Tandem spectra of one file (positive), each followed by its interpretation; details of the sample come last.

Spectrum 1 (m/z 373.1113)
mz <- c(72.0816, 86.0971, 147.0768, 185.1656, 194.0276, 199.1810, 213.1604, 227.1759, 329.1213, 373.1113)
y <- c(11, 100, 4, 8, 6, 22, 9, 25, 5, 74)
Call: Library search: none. No formula scored well. Small ions: 86.0971 C5H12N+, 72.0816 C4H10N+. Possible markers: 86.0971 (leucine or isoleucine immonium). Eluted at 5.5 min.

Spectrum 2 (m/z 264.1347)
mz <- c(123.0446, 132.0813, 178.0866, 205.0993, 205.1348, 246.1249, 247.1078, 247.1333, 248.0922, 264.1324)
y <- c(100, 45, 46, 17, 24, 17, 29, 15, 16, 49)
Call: Tentative composition C13H18N3O3+. Confidence 0.65. Eluted at 5.6 min.
Peak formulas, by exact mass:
- 123.0446: C7H7O2+
- 132.0813: C9H10N+
- 178.0866: C10H12NO2+
- 205.0993: C11H13N2O2+
- 205.1348: C12H17N2O+
- 246.1249: C13H16N3O2+
- 247.1333: C13H17N3O2+•

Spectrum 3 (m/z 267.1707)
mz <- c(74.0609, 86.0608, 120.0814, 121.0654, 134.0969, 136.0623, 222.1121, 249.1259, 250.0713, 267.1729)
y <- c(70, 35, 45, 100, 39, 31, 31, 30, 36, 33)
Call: Tentative composition C14H23N2O3+. Confidence 0.79. Eluted at 5.6 min.
Peak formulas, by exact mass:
- 74.0609: C3H8NO+
- 86.0608: C4H8NO+
- 120.0814: C8H10N+
- 121.0654: C8H9O+
- 134.0969: C9H12N+
- 267.1729: C14H23N2O3+ precursor

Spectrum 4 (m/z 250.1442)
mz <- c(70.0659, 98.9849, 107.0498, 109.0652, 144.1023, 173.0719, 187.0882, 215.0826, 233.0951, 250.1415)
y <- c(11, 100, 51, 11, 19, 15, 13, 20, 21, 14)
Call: Tentative composition C14H20NO3+. Much of the strong signal is not assigned to this ion. Eluted at 5.5 min.

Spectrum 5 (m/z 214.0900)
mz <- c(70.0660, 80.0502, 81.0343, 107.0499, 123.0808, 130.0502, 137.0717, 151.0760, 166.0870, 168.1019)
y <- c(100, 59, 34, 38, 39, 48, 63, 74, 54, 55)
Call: Tentative composition C10H16NO2S+. Confidence 0.65. Eluted at 5.5 min.
Peak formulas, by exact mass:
- 70.0660: C4H8N+
- 80.0502: C5H6N+
- 81.0343: C5H5O+
- 107.0499: C7H7O+
- 123.0808: C8H11O+
- 151.0760: C9H11O2+
- 166.0870: C9H12NO2+
- 168.1019: C9H14NO2+

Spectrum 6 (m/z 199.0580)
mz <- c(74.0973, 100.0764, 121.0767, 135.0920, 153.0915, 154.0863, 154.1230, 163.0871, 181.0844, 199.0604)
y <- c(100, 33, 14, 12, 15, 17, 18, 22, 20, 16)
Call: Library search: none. No formula scored well. Eluted at 5.5 min.

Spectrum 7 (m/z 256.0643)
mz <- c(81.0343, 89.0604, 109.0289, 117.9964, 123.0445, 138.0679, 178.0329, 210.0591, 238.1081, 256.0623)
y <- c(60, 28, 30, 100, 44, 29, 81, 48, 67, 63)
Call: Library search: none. No formula scored well. Neutral losses: CH2O2 to 210.0591. Small ions: 123.0445 C7H7O2+, 109.0289 C6H5O2+, 89.0604 C4H9O2+, 81.0343 C5H5O+. Possible markers: 89.0604 (polyethylene glycol unit). Eluted at 5.5 min.

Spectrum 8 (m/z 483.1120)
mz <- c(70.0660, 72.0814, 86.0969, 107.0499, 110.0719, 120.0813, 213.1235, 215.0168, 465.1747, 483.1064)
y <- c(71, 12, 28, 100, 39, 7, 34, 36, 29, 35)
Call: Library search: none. No formula scored well. Small ions: 120.0813 C8H10N+, 110.0719 C5H8N3+, 107.0499 C7H7O+, 86.0969 C5H12N+, 72.0814 C4H10N+, 70.0660 C4H8N+. Possible markers: 110.0719 (histidine immonium), 86.0969 (leucine or isoleucine immonium), 70.0660 (proline immonium). Eluted at 5.6 min.

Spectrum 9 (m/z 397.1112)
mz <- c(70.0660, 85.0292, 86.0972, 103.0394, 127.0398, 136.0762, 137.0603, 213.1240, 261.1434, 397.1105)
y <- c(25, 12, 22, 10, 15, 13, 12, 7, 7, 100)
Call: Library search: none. No formula scored well. Small ions: 136.0762 C8H10NO+, 127.0398 C6H7O3+, 103.0394 C4H7O3+, 86.0972 C5H12N+, 85.0292 C4H5O2+, 70.0660 C4H8N+. Possible markers: 136.0762 (tyrosine immonium), 86.0972 (leucine or isoleucine immonium), 70.0660 (proline immonium). Eluted at 5.6 min.

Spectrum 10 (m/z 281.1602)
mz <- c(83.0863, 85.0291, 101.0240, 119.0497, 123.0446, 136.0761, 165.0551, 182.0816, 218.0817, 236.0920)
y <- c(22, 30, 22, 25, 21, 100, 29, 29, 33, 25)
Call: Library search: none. No formula scored well. Small ions: 136.0761 C8H10NO+, 83.0863 C6H11+. Possible markers: 136.0761 (tyrosine immonium). Eluted at 5.6 min.

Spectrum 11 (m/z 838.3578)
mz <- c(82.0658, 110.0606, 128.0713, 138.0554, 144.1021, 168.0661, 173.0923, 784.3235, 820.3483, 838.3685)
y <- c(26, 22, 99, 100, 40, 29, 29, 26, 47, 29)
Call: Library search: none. No formula scored well. Neutral losses: H2O to 820.3483. Small ions: 168.0661 C8H10NO3+, 138.0554 C7H8NO2+, 128.0713 C6H10NO2+, 110.0606 C6H8NO+, 82.0658 C5H8N+. Eluted at 5.6 min.

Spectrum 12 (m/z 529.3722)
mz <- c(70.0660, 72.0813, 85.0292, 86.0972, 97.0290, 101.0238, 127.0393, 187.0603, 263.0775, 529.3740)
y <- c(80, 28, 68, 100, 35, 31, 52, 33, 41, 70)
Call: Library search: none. No formula scored well. Small ions: 127.0393 C6H7O3+, 101.0238 C4H5O3+, 97.0290 C5H5O2+, 86.0972 C5H12N+, 85.0292 C4H5O2+, 72.0813 C4H10N+, 70.0660 C4H8N+. Possible markers: 86.0972 (leucine or isoleucine immonium), 70.0660 (proline immonium). Eluted at 5.4 min.

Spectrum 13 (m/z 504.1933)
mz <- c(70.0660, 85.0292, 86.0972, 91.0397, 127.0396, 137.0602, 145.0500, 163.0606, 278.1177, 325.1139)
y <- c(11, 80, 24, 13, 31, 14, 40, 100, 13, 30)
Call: Tentative composition C18H34NO15+. Confidence 0.79. Eluted at 5.7 min.
Peak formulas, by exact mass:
- 85.0292: C4H5O2+
- 91.0397: C3H7O3+
- 127.0396: C6H7O3+
- 137.0602: C8H9O2+
- 145.0500: C6H9O4+
- 163.0606: C6H11O5+
- 325.1139: C12H21O10+

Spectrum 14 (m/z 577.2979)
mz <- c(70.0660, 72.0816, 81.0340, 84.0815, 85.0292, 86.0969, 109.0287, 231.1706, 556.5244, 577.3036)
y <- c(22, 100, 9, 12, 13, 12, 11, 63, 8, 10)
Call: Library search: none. No formula scored well. Small ions: 109.0287 C6H5O2+, 86.0969 C5H12N+, 85.0292 C4H5O2+, 84.0815 C5H10N+, 81.0340 C5H5O+, 72.0816 C4H10N+, 70.0660 C4H8N+. Possible markers: 70.0660 (proline immonium). Eluted at 5.5 min.

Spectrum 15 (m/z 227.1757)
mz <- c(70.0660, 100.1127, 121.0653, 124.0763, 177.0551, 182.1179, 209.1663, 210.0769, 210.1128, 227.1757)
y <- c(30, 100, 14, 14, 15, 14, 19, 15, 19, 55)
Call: Tentative composition C12H23N2O2+. Confidence 0.81. Eluted at 5.5 min.
Peak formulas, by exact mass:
- 70.0660: C4H8N+
- 100.1127: C6H14N+
- 121.0653: C8H9O+
- 124.0763: C7H10NO+
- 182.1179: C10H16NO2+
- 209.1663: C12H21N2O+
- 227.1757: C12H23N2O2+ precursor

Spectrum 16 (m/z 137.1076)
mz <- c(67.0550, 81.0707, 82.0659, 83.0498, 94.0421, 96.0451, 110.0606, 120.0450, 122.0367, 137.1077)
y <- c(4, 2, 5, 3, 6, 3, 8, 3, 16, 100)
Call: Tentative composition C8H13N2+. This spectrum alone may not be enough to confirm it. Eluted at 5.4 min.

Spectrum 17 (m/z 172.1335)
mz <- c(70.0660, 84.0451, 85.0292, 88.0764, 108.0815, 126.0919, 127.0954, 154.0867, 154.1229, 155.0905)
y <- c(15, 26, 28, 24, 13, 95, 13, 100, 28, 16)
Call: Ion C9H18NO2+, likely [M+H]+ of C9H17NO2; structure open. Confidence 0.78. Eluted at 5.4 min.
Peak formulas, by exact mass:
- 70.0660: C4H8N+
- 84.0451: C4H6NO+
- 85.0292: C4H5O2+
- 88.0764: C4H10NO+
- 108.0815: C7H10N+
- 126.0919: C7H12NO+
- 154.1229: C9H16NO+

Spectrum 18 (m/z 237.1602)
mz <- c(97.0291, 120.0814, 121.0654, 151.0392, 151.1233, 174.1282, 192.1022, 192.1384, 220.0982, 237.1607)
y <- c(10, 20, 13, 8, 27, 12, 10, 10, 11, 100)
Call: Tentative composition C13H21N2O2+. Confidence 0.65. Eluted at 5.7 min.
Peak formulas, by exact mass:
- 97.0291: C5H5O2+
- 120.0814: C8H10N+
- 121.0654: C8H9O+
- 151.1233: C9H15N2+
- 174.1282: C12H16N+
- 192.1022: C11H14NO2+
- 192.1384: C12H18NO+
- 237.1607: C13H21N2O2+ precursor

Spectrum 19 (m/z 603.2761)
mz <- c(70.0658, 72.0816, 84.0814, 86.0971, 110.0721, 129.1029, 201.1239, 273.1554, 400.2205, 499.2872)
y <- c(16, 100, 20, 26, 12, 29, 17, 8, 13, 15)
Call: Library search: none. No formula scored well. Small ions: 129.1029 C6H13N2O+, 110.0721 C5H8N3+, 86.0971 C5H12N+, 84.0814 C5H10N+, 72.0816 C4H10N+, 70.0658 C4H8N+. Possible markers: 84.0814 (lysine or pipecolate immonium), 70.0658 (proline immonium). Eluted at 5.5 min.

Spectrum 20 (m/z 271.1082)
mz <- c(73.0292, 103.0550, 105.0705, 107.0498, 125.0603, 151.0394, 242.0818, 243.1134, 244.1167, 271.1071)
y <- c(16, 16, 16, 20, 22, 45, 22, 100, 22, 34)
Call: Tentative composition C15H15N2O3+. Confidence 0.77. Eluted at 5.6 min.
Peak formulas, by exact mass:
- 73.0292: C3H5O2+
- 103.0550: C8H7+
- 105.0705: C8H9+
- 107.0498: C7H7O+
- 125.0603: C7H9O2+
- 151.0394: C8H7O3+
- 242.0818: C14H12NO3+
- 243.1134: C14H15N2O2+
- 271.1071: C15H15N2O3+ precursor

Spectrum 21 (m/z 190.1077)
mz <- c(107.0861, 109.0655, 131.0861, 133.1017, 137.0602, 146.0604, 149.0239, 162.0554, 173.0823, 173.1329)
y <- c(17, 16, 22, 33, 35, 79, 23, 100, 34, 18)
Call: Ion C8H16NO4+, likely [M+NH4]+ of C8H12O4; structure open. Much of the strong signal is not assigned to this ion. Eluted at 5.6 min.

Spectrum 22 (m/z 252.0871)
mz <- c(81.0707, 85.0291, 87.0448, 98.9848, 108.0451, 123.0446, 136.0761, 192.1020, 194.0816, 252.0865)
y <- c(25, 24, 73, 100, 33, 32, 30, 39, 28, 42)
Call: Composition C12H14NO5+; not identified further. Confidence 0.97. Eluted at 5.5 min.
Peak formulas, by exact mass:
- 81.0707: C6H9+
- 85.0291: C4H5O2+
- 87.0448: C4H7O2+
- 108.0451: C6H6NO+
- 123.0446: C7H7O2+
- 136.0761: C8H10NO+
- 194.0816: C10H12NO3+
- 252.0865: C12H14NO5+ precursor

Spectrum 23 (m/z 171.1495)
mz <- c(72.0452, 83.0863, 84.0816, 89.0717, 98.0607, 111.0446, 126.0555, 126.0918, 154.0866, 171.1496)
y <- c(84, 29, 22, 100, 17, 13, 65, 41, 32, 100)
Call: Ion C9H19N2O+, likely [M+H]+ of C9H18N2O; structure open. Confidence 0.84. Eluted at 5.6 min.
Peak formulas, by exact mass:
- 72.0452: C3H6NO+
- 83.0863: C6H11+
- 84.0816: C5H10N+
- 89.0717: C3H9N2O+
- 98.0607: C5H8NO+
- 126.0918: C7H12NO+
- 171.1496: C9H19N2O+ precursor

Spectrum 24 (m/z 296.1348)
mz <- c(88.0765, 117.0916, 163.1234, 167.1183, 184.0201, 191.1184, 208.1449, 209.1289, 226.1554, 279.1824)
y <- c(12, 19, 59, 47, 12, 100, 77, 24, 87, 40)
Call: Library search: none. No formula scored well. Small ions: 167.1183 C9H15N2O+, 117.0916 C6H13O2+, 88.0765 C4H10NO+. Eluted at 5.5 min.

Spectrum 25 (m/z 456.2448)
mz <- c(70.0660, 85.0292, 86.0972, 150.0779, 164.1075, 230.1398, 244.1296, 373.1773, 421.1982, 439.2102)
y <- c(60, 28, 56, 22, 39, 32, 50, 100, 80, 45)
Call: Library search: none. No formula scored well. Small ions: 164.1075 C10H14NO+, 150.0779 C6H8N5+, 86.0972 C5H12N+, 85.0292 C4H5O2+, 70.0660 C4H8N+. Possible markers: 86.0972 (leucine or isoleucine immonium), 70.0660 (proline immonium). Eluted at 5.6 min.

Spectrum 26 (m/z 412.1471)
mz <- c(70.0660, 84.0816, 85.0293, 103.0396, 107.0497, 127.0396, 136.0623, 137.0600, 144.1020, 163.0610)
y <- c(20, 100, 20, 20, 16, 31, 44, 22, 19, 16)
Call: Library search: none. Candidate ion formulas, none certain: C16H22N5O8+ (91% of fragment height). Small ions: 163.0610 C6H11O5+, 136.0623 C5H6N5+, 127.0396 C6H7O3+, 107.0497 C7H7O+, 103.0396 C4H7O3+, 85.0293 C4H5O2+, 84.0816 C5H10N+, 70.0660 C4H8N+. Possible markers: 163.0610 (hexose oxonium), 136.0623 (protonated adenine), 84.0816 (lysine or pipecolate immonium). Eluted at 5.6 min.

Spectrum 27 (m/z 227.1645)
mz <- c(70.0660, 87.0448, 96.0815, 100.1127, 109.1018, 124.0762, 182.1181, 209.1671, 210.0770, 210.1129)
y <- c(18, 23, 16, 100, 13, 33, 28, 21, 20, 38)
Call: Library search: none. No formula scored well. Small ions: 109.1018 C8H13+, 87.0448 C4H7O2+. Eluted at 5.5 min.

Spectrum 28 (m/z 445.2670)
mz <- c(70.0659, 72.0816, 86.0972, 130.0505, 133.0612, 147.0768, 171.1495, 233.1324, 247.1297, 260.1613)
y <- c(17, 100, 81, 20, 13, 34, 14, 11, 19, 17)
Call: Tentative composition C20H37N4O7+. This spectrum alone may not be enough to confirm it. Confidence 0.57. Eluted at 5.5 min.
Peak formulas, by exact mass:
- 70.0659: C4H8N+
- 72.0816: C4H10N+
- 86.0972: C5H12N+
- 130.0505: C5H8NO3+
- 133.0612: C4H9N2O3+
- 147.0768: C5H11N2O3+
- 171.1495: C9H19N2O+
- 247.1297: C10H19N2O5+
- 260.1613: C11H22N3O4+

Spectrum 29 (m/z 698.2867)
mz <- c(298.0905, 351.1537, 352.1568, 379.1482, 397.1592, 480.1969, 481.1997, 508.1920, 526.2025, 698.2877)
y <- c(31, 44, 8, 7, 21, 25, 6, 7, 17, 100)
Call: Tentative composition C28H45N5NaO14+. This ion alone may not settle the call. Confidence 0.70. Eluted at 5.7 min.

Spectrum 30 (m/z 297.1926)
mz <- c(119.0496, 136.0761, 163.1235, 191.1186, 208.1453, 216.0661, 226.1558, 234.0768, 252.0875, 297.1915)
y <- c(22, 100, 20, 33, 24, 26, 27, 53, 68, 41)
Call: Tentative composition C14H25N4O3+. This scan alone may not settle the call. Confidence 0.75. Eluted at 5.6 min.
Peak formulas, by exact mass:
- 119.0496: C8H7O+
- 136.0761: C8H10NO+
- 163.1235: C10H15N2+
- 191.1186: C11H15N2O+
- 208.1453: C11H18N3O+
- 226.1558: C11H20N3O2+
- 297.1915: C14H25N4O3+ precursor

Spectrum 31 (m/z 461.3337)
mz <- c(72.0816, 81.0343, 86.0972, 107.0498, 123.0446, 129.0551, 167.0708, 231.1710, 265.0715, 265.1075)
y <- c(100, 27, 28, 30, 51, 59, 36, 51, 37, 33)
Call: Possibly a dimer of the ion at 231.1710. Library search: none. Candidate ion formulas, none certain: C22H45N4O6+ (84% of fragment height). Small ions: 129.0551 C6H9O3+, 123.0446 C7H7O2+, 107.0498 C7H7O+, 86.0972 C5H12N+, 81.0343 C5H5O+, 72.0816 C4H10N+. Possible markers: 86.0972 (leucine or isoleucine immonium). Eluted at 5.5 min.

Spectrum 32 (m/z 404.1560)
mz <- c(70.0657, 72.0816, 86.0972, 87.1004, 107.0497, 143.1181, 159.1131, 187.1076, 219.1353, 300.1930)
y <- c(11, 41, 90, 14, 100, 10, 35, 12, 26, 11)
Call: Tentative composition C17H26NO10+. This ion alone may not settle the call. Confidence 0.80. Eluted at 5.6 min.
Peak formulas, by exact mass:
- 70.0657: C4H8N+
- 72.0816: C4H10N+
- 86.0972: C5H12N+
- 107.0497: C7H7O+

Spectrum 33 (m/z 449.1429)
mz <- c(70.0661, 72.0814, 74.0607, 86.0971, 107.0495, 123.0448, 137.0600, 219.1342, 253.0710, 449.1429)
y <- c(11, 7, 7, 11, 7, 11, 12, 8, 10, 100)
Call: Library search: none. No formula scored well. Small ions: 123.0448 C7H7O2+, 107.0495 C7H7O+, 86.0971 C5H12N+, 74.0607 C3H8NO+, 72.0814 C4H10N+. Possible markers: 86.0971 (leucine or isoleucine immonium). Eluted at 5.6 min.

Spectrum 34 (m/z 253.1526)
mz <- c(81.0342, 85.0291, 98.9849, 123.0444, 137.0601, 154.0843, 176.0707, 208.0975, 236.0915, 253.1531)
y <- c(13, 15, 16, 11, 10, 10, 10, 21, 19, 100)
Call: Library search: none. No formula scored well. Small ions: 85.0291 C4H5O2+. Eluted at 5.5 min.

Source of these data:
Organism or sample type: Cyrtopodium glutiniferum
Acquired on: Q Exactive Plus
Preparation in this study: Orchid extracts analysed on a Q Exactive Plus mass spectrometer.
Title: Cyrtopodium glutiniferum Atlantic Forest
